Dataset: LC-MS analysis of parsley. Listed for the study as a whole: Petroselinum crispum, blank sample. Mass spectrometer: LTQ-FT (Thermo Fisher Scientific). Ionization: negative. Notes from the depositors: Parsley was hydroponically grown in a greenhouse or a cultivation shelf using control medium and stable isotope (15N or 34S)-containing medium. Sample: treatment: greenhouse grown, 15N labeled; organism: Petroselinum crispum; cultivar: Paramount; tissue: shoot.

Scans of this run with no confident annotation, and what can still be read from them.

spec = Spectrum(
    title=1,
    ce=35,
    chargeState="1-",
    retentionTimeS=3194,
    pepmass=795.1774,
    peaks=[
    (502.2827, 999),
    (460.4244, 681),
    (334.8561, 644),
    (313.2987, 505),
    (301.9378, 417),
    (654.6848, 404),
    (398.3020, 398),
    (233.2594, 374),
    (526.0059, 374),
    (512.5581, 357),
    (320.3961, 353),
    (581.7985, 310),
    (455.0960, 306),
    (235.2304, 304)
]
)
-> Best ion formula, uncertain: C38H35O19-. A better scan would help confirm this. Some main peaks are unassigned, so the spectrum may be mixed.

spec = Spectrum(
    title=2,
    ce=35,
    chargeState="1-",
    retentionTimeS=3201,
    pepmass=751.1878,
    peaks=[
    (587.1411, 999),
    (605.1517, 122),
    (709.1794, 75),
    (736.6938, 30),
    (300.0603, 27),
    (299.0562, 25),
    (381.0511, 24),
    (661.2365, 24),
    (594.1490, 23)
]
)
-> C37H35O17-; most likely C37H36O17 as [M-H]-. No structure assigned.
Annotated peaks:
- 709.1794 C35H33O16- loss of C2H2O
- 605.1517 C28H29O15- loss of C9H6O2
- 587.1411 C28H27O14- loss of C9H8O3

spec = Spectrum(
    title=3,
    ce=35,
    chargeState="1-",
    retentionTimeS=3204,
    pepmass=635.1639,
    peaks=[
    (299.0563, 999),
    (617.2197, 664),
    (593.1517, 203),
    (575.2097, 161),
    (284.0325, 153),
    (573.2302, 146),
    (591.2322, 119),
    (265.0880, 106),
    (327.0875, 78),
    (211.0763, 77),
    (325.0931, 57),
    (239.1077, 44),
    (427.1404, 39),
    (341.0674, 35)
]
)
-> Best ion formula, uncertain: C29H31O16-. Another ion of the same compound would help confirm this.
Annotated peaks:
- 593.1517 C27H29O15- loss of C2H2O
- 327.0875 C18H15O6-
- 325.0931 C15H17O8-
- 299.0563 C16H11O6-
- 284.0325 C15H8O6-•
- 265.0880 C17H13O3-
- 239.1077 C16H15O2-
- 211.0763 C14H11O2-

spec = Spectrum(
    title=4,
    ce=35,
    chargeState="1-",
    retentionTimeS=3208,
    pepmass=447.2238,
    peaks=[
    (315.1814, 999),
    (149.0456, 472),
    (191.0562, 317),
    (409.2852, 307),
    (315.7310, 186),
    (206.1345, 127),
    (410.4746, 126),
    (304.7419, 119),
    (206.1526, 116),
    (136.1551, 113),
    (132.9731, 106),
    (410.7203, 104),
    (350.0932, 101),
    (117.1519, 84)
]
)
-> Best ion formula, uncertain: C21H35O10-.
Ranked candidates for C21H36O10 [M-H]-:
- CC1(C)C2CCC1(C)C(OC1OC(COC3OCC(O)(CO)C3O)C(O)C(O)C1O)C2, p=0.30
- Linalyl beta-vicianoside, C=CC(C)(CCC=C(C)C)OC1OC(COC2OCC(O)C(O)C2O)C(O)C(O)C1O, p=0.09
- CC1(C)C2CCC(COC3OC(COC4OCC(O)(CO)C4O)C(O)C(O)C3O)C1C2, p=0.05
- none of these, p=0.56
Annotated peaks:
- 315.1814 C16H27O6- loss of C5H8O4
- 191.0562 C7H11O6-
- 149.0456 C5H9O5-

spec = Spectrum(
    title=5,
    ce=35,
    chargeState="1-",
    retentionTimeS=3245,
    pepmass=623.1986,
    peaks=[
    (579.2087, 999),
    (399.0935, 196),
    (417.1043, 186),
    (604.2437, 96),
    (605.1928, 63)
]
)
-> Best ion formula, uncertain: C29H35O15-.
Annotated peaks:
- 579.2087 C28H35O13- loss of CO2
- 417.1043 C17H21O12-
- 399.0935 C17H19O11-

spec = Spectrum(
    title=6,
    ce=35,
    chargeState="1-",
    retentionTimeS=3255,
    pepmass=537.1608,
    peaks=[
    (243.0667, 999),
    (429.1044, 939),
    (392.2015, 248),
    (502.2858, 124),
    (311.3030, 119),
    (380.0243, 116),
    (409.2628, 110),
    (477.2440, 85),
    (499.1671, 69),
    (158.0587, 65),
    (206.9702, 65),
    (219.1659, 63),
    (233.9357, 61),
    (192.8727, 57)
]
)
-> Best ion formula, uncertain: C25H29O13-.
Ranked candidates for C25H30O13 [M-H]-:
- O=C(OCc1ccccc1)c1c(O)cccc1OC1OC(CO)C(O)C(O)C1OC1OCC(O)(CO)C1O, p=0.10
- O=C(OCc1ccccc1)c1ccc(OC2OC(COC3OCC(O)C(O)C3O)C(O)C(O)C2O)cc1O, p=0.06
- none of these, p=0.84
Annotated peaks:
- 429.1044 C18H21O12- loss of C7H8O
- 243.0667 C14H11O4-

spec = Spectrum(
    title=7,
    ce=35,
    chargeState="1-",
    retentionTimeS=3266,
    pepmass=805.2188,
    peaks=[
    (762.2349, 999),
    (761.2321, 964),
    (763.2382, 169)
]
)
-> Best ion formula, uncertain: C37H41O20-. Some main peaks are unassigned, so the spectrum may be mixed.

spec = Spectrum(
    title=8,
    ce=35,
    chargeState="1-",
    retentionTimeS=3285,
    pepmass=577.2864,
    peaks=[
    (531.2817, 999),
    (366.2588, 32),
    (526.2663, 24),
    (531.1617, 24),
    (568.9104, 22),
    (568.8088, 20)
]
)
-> Best ion formula, uncertain: C27H45O13-.
Annotated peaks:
- 531.2817 C26H43O11- loss of CH2O2

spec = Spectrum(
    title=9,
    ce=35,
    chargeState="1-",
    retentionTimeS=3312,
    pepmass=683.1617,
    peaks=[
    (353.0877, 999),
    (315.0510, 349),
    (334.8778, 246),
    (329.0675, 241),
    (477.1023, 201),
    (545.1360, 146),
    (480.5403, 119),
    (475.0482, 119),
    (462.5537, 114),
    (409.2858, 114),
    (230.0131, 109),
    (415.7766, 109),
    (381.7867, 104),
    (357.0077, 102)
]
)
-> Best ion formula, uncertain: C33H31O16-.
Annotated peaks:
- 477.1023 C22H21O12-
- 353.0877 C16H17O9-
- 329.0675 C17H13O7-
- 315.0510 C16H11O7-

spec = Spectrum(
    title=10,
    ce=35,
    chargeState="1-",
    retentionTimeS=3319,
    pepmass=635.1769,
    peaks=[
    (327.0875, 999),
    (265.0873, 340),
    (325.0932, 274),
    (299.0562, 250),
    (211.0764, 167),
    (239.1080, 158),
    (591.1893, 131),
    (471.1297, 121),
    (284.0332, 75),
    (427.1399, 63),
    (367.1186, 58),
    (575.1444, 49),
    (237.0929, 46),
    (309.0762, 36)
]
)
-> Best ion formula, uncertain: C33H31O13-.
Annotated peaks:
- 591.1893 C32H31O11- loss of CO2
- 471.1297 C24H23O10- loss of C9H8O3
- 427.1399 C23H23O8-
- 367.1186 C21H19O6-
- 327.0875 C18H15O6-
- 325.0932 C15H17O8-
- 299.0562 C16H11O6-
- 265.0873 C17H13O3-
- 239.1080 C16H15O2-
- 237.0929 C16H13O2-
- 211.0764 C14H11O2-

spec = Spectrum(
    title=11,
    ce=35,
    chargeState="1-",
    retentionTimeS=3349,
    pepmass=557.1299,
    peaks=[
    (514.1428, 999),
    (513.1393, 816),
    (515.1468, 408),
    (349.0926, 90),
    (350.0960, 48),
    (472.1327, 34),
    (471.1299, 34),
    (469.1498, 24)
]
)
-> C27H25O13-; most likely C27H26O13 as [M-H]-. No structure assigned. Some main peaks are unassigned, so the spectrum may be mixed.

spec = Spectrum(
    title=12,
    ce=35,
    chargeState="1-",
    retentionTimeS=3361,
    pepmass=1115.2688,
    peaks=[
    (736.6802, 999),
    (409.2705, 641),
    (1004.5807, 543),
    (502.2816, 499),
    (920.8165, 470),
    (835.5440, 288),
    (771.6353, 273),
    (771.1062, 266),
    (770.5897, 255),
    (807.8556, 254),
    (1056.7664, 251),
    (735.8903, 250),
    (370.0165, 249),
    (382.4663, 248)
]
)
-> Best ion formula, uncertain: C54H51O26-. Another ion of the same compound would help confirm this. Some main peaks are unassigned, so the spectrum may be mixed.

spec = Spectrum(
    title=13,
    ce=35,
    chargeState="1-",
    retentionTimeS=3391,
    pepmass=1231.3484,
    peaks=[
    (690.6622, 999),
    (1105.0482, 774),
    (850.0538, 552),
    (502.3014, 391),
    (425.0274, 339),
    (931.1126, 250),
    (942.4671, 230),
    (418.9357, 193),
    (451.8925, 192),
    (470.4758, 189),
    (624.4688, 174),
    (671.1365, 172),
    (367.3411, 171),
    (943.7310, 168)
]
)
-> Ion formula C60H63O28-; adduct and structure open. Another ion of the same compound would help confirm this. Some main peaks are unassigned, so the spectrum may be mixed.

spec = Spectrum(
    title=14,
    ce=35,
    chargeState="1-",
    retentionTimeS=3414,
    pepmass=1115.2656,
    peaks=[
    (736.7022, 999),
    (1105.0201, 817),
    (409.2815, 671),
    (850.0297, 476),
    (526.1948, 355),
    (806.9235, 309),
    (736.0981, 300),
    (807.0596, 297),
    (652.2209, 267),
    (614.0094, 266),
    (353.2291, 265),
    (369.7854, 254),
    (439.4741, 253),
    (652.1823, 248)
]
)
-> Best ion formula, uncertain: C54H51O26-. Another ion of the same compound would help confirm this. Some main peaks are unassigned, so the spectrum may be mixed.

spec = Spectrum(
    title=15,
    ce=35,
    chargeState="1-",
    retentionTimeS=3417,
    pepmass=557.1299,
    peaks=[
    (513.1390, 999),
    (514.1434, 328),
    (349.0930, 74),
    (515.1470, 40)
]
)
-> C27H25O13-; most likely C27H26O13 as [M-H]-. No structure assigned.
Annotated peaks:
- 513.1390 C26H25O11- loss of CO2
- 349.0930 C17H17O8-

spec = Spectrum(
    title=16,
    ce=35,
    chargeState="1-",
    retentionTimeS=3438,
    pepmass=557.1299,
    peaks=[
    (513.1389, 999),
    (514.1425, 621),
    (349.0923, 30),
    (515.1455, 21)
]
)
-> C27H25O13-; most likely C27H26O13 as [M-H]-. No structure assigned.
Annotated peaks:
- 513.1389 C26H25O11- loss of CO2

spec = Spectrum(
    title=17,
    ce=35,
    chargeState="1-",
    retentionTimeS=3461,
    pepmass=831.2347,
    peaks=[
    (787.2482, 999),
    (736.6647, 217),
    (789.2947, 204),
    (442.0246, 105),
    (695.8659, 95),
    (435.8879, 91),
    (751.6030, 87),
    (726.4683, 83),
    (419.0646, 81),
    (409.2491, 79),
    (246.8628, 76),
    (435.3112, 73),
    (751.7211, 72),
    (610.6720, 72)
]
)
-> Best ion formula, uncertain: C39H43O20-.
Annotated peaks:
- 787.2482 C38H43O18- loss of CO2
- 442.0246 C13H14O17-•

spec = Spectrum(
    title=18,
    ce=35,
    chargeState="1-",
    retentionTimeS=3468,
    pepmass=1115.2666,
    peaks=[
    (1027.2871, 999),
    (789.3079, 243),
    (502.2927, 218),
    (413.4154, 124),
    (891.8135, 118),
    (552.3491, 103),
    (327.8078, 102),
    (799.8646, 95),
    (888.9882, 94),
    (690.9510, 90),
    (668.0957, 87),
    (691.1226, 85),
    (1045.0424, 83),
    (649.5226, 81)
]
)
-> Best ion formula, uncertain: C54H51O26-. Another ion of the same compound would help confirm this.
Annotated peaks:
- 1027.2871 C52H51O22- loss of C2O4

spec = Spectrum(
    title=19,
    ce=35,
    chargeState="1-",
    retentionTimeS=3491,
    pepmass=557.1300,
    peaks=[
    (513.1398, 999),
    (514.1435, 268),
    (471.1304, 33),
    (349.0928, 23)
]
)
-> C27H25O13-; most likely C27H26O13 as [M-H]-. No structure assigned.
Annotated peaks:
- 513.1398 C26H25O11- loss of CO2

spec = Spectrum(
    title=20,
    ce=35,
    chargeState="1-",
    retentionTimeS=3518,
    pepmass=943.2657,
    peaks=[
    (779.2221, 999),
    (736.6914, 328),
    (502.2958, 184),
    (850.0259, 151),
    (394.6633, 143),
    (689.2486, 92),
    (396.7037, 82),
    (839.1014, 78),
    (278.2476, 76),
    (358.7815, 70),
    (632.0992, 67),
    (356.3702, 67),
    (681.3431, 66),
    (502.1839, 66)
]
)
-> Best ion formula, uncertain: C48H47O20-.
Annotated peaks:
- 779.2221 C39H39O17- loss of C9H8O3

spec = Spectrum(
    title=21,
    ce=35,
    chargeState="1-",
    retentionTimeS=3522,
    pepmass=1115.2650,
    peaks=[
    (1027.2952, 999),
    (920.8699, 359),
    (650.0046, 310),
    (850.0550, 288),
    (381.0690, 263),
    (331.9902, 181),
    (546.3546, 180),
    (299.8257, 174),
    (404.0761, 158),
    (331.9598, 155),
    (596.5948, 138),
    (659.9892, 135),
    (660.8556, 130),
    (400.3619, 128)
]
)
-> Best ion formula, uncertain: C54H51O26-. Another ion of the same compound would help confirm this.

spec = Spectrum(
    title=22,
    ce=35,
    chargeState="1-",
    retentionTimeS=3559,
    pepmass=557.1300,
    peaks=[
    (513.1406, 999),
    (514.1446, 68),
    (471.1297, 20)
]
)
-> C27H25O13-; most likely C27H26O13 as [M-H]-. No structure assigned.
Annotated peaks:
- 513.1406 C26H25O11- loss of CO2

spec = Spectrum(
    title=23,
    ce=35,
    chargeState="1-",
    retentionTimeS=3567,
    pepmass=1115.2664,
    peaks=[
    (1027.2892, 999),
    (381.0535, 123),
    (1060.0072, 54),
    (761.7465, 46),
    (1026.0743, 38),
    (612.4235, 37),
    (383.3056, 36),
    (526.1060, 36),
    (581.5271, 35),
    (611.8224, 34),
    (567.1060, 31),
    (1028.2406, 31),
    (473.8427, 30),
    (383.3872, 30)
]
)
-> Best ion formula, uncertain: C54H51O26-. Another ion of the same compound would help confirm this.
Annotated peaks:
- 1027.2892 C52H51O22- loss of C2O4
- 381.0535 C9H17O16-

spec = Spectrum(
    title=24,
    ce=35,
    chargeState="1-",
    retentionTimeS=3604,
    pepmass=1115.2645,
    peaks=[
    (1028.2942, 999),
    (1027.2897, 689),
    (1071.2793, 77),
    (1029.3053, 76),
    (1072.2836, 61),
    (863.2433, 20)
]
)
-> Best ion formula, uncertain: C54H51O26-. Another ion of the same compound would help confirm this. Some main peaks are unassigned, so the spectrum may be mixed.

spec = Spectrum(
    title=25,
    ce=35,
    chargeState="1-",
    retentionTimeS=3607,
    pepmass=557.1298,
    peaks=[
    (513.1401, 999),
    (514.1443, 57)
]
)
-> C27H25O13-; most likely C27H26O13 as [M-H]-. No structure assigned.
Annotated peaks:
- 513.1401 C26H25O11- loss of CO2

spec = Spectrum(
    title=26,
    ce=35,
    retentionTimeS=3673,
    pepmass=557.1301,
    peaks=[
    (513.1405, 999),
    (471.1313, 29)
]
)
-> Best ion formula, uncertain: C27H25O13-.
Annotated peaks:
- 513.1405 C26H25O11- loss of CO2

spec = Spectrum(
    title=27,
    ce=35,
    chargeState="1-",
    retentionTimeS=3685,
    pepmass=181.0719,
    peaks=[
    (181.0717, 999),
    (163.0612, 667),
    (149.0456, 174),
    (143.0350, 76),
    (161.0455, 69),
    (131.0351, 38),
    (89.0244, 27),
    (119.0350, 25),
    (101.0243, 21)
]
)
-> Likely Mannitol, OCC(O)C(O)C(O)C(O)CO or a close isomer (C6H14O6, [M-H]-). Class: Organooxygen compounds.
Ranked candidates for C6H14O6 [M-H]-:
- Mannitol, OCC(O)C(O)C(O)C(O)CO, p=0.89
- none of these, p=0.11
Annotated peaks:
- 181.0717 precursor
- 163.0612 C6H11O5- loss of H2O
- 149.0456 C5H9O5- loss of CH4O
- 131.0351 C5H7O4- loss of CH6O2

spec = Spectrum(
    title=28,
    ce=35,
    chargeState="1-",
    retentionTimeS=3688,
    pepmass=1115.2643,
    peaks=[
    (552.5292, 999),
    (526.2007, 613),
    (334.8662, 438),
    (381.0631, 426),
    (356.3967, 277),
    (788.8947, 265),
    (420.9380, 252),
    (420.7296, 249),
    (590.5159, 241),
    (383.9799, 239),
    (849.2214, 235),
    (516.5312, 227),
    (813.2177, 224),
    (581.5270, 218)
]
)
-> Best ion formula, uncertain: C54H51O26-. Another ion of the same compound would help confirm this. Some main peaks are unassigned, so the spectrum may be mixed.

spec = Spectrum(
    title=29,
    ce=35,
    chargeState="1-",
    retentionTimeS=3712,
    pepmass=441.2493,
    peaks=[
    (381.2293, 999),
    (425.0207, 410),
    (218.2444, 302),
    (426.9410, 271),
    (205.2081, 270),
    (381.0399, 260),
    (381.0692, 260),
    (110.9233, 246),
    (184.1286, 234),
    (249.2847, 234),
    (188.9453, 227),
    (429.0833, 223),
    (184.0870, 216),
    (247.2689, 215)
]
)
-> Best ion formula, uncertain: C23H37O8-. Some main peaks are unassigned, so the spectrum may be mixed.
